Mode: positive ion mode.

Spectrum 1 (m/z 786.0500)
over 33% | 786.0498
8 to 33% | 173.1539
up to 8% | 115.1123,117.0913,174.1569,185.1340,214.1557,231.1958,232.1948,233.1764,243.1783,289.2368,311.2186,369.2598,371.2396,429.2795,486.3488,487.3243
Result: Small ions: 117.0913 C6H13O2+, 115.1123 C7H15O+. No formula scored well. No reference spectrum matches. Retention 9.4 min.

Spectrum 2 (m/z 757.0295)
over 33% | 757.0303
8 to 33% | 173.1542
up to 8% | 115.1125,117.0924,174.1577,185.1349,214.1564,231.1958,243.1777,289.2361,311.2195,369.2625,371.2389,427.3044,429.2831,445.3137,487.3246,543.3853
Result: Small ions: 173.1542 C10H21O2+, 115.1125 C7H15O+. No formula scored well. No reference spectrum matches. Retention 9.3 min.

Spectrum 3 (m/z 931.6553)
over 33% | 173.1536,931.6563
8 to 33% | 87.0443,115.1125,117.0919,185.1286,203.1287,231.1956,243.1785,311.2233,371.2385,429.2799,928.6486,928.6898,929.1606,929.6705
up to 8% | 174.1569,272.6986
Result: Small ions: 117.0919 C6H13O2+, 115.1125 C7H15O+, 87.0443 C4H7O2+. No formula scored well. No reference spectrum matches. Retention 9.3 min.

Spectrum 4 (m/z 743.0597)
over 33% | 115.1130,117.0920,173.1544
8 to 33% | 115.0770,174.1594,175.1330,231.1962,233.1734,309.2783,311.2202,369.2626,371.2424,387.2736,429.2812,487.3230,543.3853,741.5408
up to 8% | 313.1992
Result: Small ions: 173.1544 C10H21O2+, 117.0920 C6H13O2+. No formula scored well. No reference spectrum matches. Retention 9.3 min.

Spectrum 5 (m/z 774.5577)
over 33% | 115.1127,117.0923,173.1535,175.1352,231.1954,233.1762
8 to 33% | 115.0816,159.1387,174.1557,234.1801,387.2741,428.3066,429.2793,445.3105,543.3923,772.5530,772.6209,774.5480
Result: Small ions: 159.1387 C9H19O2+, 115.1127 C7H15O+. No formula scored well. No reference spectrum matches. Retention 9.4 min.

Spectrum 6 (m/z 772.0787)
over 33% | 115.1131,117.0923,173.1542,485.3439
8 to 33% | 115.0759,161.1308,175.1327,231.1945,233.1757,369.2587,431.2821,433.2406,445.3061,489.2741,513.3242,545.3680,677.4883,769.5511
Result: Small ions: 173.1542 C10H21O2+, 115.0759 C6H11O2+. No formula scored well. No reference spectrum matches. Retention 9.4 min.

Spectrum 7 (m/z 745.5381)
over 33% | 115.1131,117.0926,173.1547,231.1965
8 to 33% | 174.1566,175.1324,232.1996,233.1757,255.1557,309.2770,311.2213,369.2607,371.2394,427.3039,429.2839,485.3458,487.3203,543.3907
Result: Small ions: 173.1547 C10H21O2+. No formula scored well. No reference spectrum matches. Retention 9.3 min.

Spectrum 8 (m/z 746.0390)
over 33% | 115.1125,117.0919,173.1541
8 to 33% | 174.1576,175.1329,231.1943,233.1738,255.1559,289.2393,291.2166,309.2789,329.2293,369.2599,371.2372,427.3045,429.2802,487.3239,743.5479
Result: Small ions: 173.1541 C10H21O2+, 117.0919 C6H13O2+, 115.1125 C7H15O+. No formula scored well. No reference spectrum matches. Retention 9.3 min.

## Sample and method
Species: Homo sapiens
MS platform: maXis
Time: clinic visit
Treatment: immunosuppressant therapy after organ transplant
Material: hand skin swab
Side: Left
Clinical group: transplant recipients, chronic illness
Extract: methanol 100%
Method: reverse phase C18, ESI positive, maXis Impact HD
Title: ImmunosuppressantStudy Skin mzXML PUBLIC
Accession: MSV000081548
